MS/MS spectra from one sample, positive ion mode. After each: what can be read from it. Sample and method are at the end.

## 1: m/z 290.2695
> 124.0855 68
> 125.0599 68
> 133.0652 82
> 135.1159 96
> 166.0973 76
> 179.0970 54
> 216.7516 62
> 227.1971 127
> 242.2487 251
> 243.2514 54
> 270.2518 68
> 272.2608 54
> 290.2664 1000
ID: Ion formula probably C16H36NO3+. This scan alone may not settle the call. Retention time: 296 s.

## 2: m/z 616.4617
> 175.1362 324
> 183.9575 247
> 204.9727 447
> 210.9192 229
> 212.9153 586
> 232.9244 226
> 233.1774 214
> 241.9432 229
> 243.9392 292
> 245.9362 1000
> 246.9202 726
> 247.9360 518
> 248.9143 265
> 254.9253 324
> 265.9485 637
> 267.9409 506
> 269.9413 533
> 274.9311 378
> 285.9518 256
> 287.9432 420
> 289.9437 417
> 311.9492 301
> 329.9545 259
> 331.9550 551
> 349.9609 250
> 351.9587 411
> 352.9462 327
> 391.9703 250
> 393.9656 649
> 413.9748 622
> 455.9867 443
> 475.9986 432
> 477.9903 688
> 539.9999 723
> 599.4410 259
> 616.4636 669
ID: Ion formula probably C30H66NO11+. This scan alone may not settle the call. Some main peaks are unassigned, so the spectrum may be mixed. Retention time: 300 s.

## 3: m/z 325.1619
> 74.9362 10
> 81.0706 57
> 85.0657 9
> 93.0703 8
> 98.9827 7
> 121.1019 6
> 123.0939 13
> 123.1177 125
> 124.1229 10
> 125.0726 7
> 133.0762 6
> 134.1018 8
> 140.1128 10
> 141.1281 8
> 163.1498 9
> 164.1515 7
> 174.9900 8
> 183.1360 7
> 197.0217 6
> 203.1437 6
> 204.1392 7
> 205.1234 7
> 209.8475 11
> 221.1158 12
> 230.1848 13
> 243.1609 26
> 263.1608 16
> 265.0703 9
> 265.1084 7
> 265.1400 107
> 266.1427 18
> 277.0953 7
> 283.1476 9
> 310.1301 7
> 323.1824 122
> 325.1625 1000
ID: Ion formula probably C15H26NaO6+. This scan alone may not settle the call. Retention time: 300 s.

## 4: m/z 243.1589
> 81.0693 563 C6H9+
> 82.0734 69
> 85.0642 60 C5H9O+
> 95.0840 83
> 123.1169 1000 C9H15+
> 124.1175 136
> 124.9551 41
> 128.0375 67
> 130.9940 51
> 182.1973 69
> 183.1377 85 C11H19O2+
> 183.1669 85
> 215.1454 37
> 226.2122 126
ID: Likely formula C13H22O4 ([M+H]+, ion C13H23O4+). This scan alone may not settle the call. Retention time: 300 s.

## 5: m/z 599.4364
> 77.0596 64 C3H9O2+
> 82.0721 44
> 115.0759 50 C6H11O2+
> 117.0903 1000 C6H13O2+
> 123.1164 54 C9H15+
> 171.1384 46 C10H19O2+
> 175.0951 54 C8H15O4+
> 175.1332 426 C9H19O3+
> 176.1369 188
> 233.1734 393 C12H25O4+
> 243.9460 56
> 250.2025 46
> 291.2102 87 C22H27+
> 302.1774 60
> 302.9591 50
> 303.1904 54
> 317.1837 48
> 324.0787 52
> 325.1548 64
> 343.1324 50
> 349.1892 83
> 349.2537 64
> 407.2996 99 C21H43O7+
> 417.2206 44
> 433.0294 50
> 474.0735 70
> 483.3643 52 C28H51O6+
> 489.0617 46
> 529.0676 64
> 538.0719 50
> 544.9522 54
> 574.2228 48
> 585.6131 60
> 597.2431 64
> 597.3322 112
> 599.4341 133 C30H63O11+ precursor
ID: [M+H]+ of C30H62O11; best candidate, uncertain: PPG (10), CC(O)COC(C)COC(C)COC(C)COC(C)COC(C)COC(C)COC(C)COC(C)COC(C)CO. Class: Organooxygen compounds. Retention time: 300 s.
Structure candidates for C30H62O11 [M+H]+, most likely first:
- 0.52 PPG (10), CC(O)COC(C)COC(C)COC(C)COC(C)COC(C)COC(C)COC(C)COC(C)COC(C)CO
- 0.18 CC(O)COC(C)COC(C)COC(C)COC(C)COCC(C)OCC(C)OCC(C)OCC(C)OCC(C)O
- 0.30 something else

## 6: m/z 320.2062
> 81.0697 292 C6H9+
> 82.0760 84
> 97.1002 48 C7H13+
> 109.0981 45
> 121.0992 74
> 123.1174 1000 C9H15+
> 124.1209 78
> 127.0778 82
> 141.1618 52
> 163.1457 177
> 164.1365 39
> 179.1414 97
> 181.1587 156 C12H21O+
> 183.1405 76
> 184.1419 74
> 236.1711 45
> 241.1748 104
> 242.7299 54
> 243.1562 493
> 244.1633 35
> 260.0172 76
> 261.1490 84
> 263.0646 43
> 263.1549 78
> 301.1244 50
> 318.3021 82
> 320.2018 113
ID: Ion formula probably C15H30NO6+. This ion alone may not settle the call. Retention time: 301 s.

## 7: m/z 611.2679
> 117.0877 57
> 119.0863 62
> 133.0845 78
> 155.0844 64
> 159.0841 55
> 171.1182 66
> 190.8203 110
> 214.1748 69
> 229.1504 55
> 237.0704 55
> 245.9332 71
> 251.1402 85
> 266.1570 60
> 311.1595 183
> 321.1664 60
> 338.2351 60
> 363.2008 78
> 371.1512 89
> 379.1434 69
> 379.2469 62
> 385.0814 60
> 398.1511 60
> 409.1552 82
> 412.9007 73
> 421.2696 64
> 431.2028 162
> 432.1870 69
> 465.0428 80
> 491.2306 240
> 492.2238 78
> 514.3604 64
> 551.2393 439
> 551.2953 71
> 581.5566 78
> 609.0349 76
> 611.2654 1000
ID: Ion formula probably C28H44NaO13+. This scan alone may not settle the call. Retention time: 302 s.

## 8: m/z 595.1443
> 117.0909 87 C6H13O2+
> 119.0857 68 C9H11+
> 147.0669 54
> 149.0224 518 C8H5O3+
> 175.0387 68 C10H7O3+
> 178.1235 62
> 193.0502 1000 C10H9O4+
> 194.0532 112
> 198.2090 44
> 211.0682 81
> 215.1322 73
> 219.0676 62
> 237.0777 552
> 268.1899 54
> 270.1163 52
> 299.1688 60
> 337.1447 44 C21H21O4+
> 341.0769 120
> 341.1153 68 C23H17O3+
> 351.1875 44
> 359.0720 114
> 385.0929 610 C20H17O8+
> 386.0999 48
> 392.2084 62
> 404.7073 64
> 424.2130 46
> 429.1143 133 C22H21O9+
> 435.1936 46
> 468.7308 54
> 473.1387 52
> 511.0802 75
> 533.2360 46
> 537.2784 48
> 577.1368 262
> 578.1397 224 C30H26O12+•
> 589.7753 64
ID: [M+H]+ of C30H26O13; best candidate, uncertain: O=C(O)c1ccc(C(=O)OCCOC(=O)c2ccc(C(=O)OCCOC(=O)c3ccc(C(=O)OCCO)cc3)cc2)cc1. Retention time: 303 s.
Structure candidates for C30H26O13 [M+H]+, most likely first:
- 0.57 O=C(O)c1ccc(C(=O)OCCOC(=O)c2ccc(C(=O)OCCOC(=O)c3ccc(C(=O)OCCO)cc3)cc2)cc1
- 0.43 something else

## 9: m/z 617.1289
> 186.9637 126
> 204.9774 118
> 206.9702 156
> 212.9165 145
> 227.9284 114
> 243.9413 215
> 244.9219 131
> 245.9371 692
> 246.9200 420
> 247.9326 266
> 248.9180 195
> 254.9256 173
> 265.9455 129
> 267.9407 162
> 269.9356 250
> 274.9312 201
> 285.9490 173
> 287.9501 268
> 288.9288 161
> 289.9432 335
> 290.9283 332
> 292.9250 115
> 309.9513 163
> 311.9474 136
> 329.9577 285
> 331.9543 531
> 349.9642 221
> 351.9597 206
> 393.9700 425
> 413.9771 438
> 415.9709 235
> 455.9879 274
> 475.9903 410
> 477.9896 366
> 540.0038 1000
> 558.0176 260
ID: The ion is C30H26NaO13+. This ion alone may not settle the call. Some main peaks are unassigned, so the spectrum may be mixed. Retention time: 304 s.

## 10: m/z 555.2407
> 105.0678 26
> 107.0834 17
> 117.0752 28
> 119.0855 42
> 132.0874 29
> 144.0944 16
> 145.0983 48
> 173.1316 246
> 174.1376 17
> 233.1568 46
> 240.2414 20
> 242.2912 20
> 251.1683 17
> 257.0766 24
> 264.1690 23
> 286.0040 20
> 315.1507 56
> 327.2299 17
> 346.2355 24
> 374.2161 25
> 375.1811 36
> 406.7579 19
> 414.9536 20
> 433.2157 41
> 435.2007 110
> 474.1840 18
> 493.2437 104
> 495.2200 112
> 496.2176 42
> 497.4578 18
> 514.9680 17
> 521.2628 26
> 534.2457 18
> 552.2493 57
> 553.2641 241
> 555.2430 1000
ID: Ion formula probably C25H40NaO12+. Retention time: 305 s.

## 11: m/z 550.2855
> 79.0527 105
> 117.0562 92
> 117.0689 95 C9H9+
> 131.0734 95
> 137.0963 115 C9H13O+
> 145.1013 132 C11H13+
> 173.1313 1000 C13H17+
> 174.1409 112 C13H18+•
> 177.1114 220 C8H17O4+
> 193.0431 169
> 196.1187 98 C7H18NO5+
> 199.9653 112
> 203.0929 115 C12H13NO2+•
> 231.1679 153
> 233.1534 339 C15H21O2+
> 247.0531 139
> 273.1801 108
> 313.1729 129
> 353.2427 146
> 358.9675 92
> 372.1820 115
> 374.2141 146
> 411.2327 214
> 431.2758 102
> 433.2185 119 C24H33O7+
> 473.2319 536
> 474.2302 153 C22H36NO10+
> 481.2609 102 C22H41O11+
> 491.2293 119
> 493.2440 136
> 515.3892 92
> 527.2399 92
> 539.9216 139
> 548.0472 149
> 548.3445 95
> 550.2864 108 C25H44NO12+ precursor
ID: Ion formula probably C25H44NO12+. This scan alone may not settle the call. Retention time: 305 s.

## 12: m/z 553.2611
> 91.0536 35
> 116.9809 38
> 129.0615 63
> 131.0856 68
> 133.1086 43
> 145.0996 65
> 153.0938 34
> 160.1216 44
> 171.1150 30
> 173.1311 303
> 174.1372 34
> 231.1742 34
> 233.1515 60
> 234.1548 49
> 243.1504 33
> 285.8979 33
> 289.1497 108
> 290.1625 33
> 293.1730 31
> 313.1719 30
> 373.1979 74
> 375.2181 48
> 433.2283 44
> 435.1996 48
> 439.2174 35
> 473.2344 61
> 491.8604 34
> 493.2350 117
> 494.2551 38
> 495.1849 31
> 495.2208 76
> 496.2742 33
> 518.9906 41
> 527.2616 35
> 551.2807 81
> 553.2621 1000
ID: Ion formula probably C26H42NaO11+. Retention time: 307 s.

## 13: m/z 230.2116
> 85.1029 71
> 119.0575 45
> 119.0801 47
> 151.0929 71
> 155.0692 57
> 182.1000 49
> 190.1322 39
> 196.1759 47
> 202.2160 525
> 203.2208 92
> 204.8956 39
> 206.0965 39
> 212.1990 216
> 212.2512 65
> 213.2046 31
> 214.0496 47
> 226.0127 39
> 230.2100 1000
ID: The ion is C13H28NO2+. This scan alone may not settle the call. Retention time: 309 s.

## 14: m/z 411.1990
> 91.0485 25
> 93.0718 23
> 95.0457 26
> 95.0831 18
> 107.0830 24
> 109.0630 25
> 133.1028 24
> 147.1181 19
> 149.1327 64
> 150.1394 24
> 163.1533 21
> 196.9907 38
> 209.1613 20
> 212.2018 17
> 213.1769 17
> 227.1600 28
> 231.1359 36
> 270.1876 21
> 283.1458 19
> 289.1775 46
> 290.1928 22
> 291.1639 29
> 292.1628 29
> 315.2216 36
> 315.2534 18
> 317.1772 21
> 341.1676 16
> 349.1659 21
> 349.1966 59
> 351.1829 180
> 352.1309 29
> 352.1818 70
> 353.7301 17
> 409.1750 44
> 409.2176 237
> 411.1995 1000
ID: Ion formula probably C19H32NaO8+. Retention time: 309 s.

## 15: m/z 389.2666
> 82.0706 59
> 119.0859 57 C9H11+
> 120.0881 57
> 121.1032 66
> 123.1188 75
> 129.0555 55
> 131.0842 90 C10H11+
> 145.1030 99
> 146.1065 132
> 147.1174 310 C11H15+
> 149.1354 165
> 161.1344 62
> 179.0897 60
> 197.1347 95
> 199.1499 103
> 209.1559 62
> 211.1478 62 C16H19+
> 217.1602 90
> 225.1506 60
> 229.8041 55
> 238.1696 60
> 251.1236 59
> 267.1920 97
> 269.2045 81
> 295.2041 55 C21H27O+
> 307.2442 179
> 324.1812 68
> 325.2512 561 C23H33O+
> 326.2529 108
> 335.2407 77
> 347.7019 55
> 353.2478 229 C24H33O2+
> 354.2471 104
> 371.2553 1000 C24H35O3+
> 372.2623 410
> 389.2705 108 C24H37O4+ precursor
ID: Likely formula C24H36O4 ([M+H]+, ion C24H37O4+). This scan alone may not settle the call. Retention time: 310 s.
Structure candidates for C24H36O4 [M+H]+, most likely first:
- 0.22 3,12-Diketocholanic acid, CC(CCC(=O)O)C1CCC2C3CCC4CC(=O)CCC4(C)C3CC(=O)C12C
- 0.04 7,12-Dioxo-5beta-cholan-24-oic acid, CC(CCC(=O)O)C1CCC2C3C(=O)CC4CCCCC4(C)C3CC(=O)C12C
- 0.04 3alpha-Hydroxy-12-oxo-5beta-chol-8-en-24-oic Acid, CC(CCC(=O)O)C1CCC2C3=C(CC(=O)C21C)C1(C)CCC(O)CC1CC3
- 0.03 CC(C=CC(=O)O)C1CCC2C3C(=O)CC4CC(O)CCC4(C)C3CCC12C
- 0.67 something else

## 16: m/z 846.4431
> 95.0842 37
> 100.0473 40
> 107.0983 51
> 119.0859 1000 C9H11+
> 120.0887 103
> 129.0521 52
> 135.0796 435 C9H11O+
> 177.1288 43
> 200.0923 35
> 243.1595 40
> 263.1278 46 C15H19O4+
> 281.1369 225 C15H21O5+
> 282.1446 49
> 303.1245 34
> 389.2286 41
> 415.1023 37
> 415.2122 879 C24H31O6+
> 416.2099 260 C16H34NO11+
> 417.2187 87
> 432.2394 525 C24H34NO6+
> 433.2437 181
> 435.1447 37
> 435.2860 40
> 437.1942 348 C26H29O6+
> 438.1972 69
> 501.2447 37
> 505.3142 43 C29H45O7+
> 510.3752 49
> 551.2799 46 C36H39O5+
> 571.4122 55 C39H55O3+
> 582.4009 43 C32H56NO8+
> 603.3461 46 C41H47O4+
> 731.4582 41
> 743.1870 38
> 795.2457 35
> 843.3745 43
ID: Ion formula probably C48H64NO12+. This ion alone may not settle the call. Retention time: 312 s.

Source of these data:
Organism or sample type: Homo sapiens
MS platform: maXis
Study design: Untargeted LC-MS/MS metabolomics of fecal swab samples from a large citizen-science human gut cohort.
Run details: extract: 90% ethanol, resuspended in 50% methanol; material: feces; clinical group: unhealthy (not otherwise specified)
Title: AmericanGut3K dataset
